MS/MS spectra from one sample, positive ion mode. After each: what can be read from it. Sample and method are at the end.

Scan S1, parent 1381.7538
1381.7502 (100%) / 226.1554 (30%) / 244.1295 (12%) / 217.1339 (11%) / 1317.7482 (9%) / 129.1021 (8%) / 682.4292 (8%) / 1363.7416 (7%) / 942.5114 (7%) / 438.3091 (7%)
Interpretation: Precursor loses H2O to 1363.7416. Fragments with one fitting formula: 129.1021 C6H13N2O+. No confident formula. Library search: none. Retention 5.1 min.

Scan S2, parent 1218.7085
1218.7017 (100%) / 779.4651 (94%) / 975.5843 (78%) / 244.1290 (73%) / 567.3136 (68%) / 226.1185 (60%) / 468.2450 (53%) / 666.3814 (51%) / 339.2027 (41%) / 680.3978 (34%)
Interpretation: No confident formula. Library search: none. Retention 5.1 min.

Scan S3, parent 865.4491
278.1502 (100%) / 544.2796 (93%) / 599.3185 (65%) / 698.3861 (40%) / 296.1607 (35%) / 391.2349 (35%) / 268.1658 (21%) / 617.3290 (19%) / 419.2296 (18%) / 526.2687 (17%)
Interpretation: No confident formula. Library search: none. Retention 5.1 min.

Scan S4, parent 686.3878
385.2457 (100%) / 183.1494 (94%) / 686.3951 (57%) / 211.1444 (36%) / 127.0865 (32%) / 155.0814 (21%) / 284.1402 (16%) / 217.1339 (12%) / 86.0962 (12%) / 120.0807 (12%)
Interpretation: Fragments with one fitting formula: 155.0814 C7H11N2O2+, 127.0865 C6H11N2O+, 120.0807 C8H10N+, 86.0962 C5H12N+. Ranked ion formulas (unconfirmed): C33H56N3O12+ (score 0.12, explains 93%). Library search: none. Retention 5.1 min.

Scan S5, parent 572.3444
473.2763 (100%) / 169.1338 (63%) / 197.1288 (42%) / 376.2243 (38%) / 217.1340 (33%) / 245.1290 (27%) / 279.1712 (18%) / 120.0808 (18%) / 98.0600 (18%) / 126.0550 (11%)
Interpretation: Fragment formulas: 473.2763 C25H37N4O5+, 169.1338 C9H17N2O+. Tentatively CC(C)CC(NC(=O)C(Cc1ccccc1)NC(=O)C1CCCN1C(=O)C1CCCN1C(=O)C(N)C(C)C)C(=O)O or a related isomer (C30H45N5O6, [M+H]+). Class: Polypeptides. Retention 5.2 min.
Ranked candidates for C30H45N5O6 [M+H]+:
- 57% CC(C)CC(NC(=O)C(Cc1ccccc1)NC(=O)C1CCCN1C(=O)C1CCCN1C(=O)C(N)C(C)C)C(=O)O
- 5% CCC(C)C(NC(=O)C(Cc1ccccc1)NC(=O)C1CCCN1C(=O)C1CCCN1C(=O)C(N)C(C)C)C(=O)O (in silico)
- 38% something else

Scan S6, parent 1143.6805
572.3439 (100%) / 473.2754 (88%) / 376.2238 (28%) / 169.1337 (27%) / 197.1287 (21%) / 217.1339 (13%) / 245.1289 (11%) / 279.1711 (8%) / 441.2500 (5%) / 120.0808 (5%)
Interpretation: Peaks explained: 279.1711 C15H23N2O3+, 245.1289 C14H17N2O2+, 217.1339 C13H17N2O+, 197.1287 C10H17N2O2+, 169.1337 C9H17N2O+, 120.0808 C8H10N+. Ion formula C60H91N10O12+; adduct and structure open. Class: Polypeptides. Retention 5.2 min.

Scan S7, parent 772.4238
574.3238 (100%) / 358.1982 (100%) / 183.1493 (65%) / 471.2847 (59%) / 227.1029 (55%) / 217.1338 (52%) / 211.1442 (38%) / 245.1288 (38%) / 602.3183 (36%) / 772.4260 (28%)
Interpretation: Assigned ions: 574.3238 C29H44N5O7+, 227.1029 C10H15N2O4+, 183.1493 C10H19N2O+. Ion C38H58N7O10+, likely [M+H]+ of C38H57N7O10; structure open. Class: Carboxylic acids and derivatives. Retention 5.2 min.

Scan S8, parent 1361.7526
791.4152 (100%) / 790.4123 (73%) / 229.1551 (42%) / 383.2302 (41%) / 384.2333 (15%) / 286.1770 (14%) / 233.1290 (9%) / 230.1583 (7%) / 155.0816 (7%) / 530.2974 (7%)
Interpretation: Fragments with one fitting formula: 155.0816 C7H11N2O2+. No confident formula. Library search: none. Retention 5.2 min.

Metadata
Organism: Escherichia coli
MS platform: Orbitrap ID-X
Study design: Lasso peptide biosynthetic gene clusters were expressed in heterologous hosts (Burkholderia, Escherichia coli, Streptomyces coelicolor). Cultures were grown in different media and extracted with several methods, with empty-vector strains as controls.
Sample metadata: extract: XAD resin; medium: LB; method: Orbitrap ID-X LC-MS/MS
Title: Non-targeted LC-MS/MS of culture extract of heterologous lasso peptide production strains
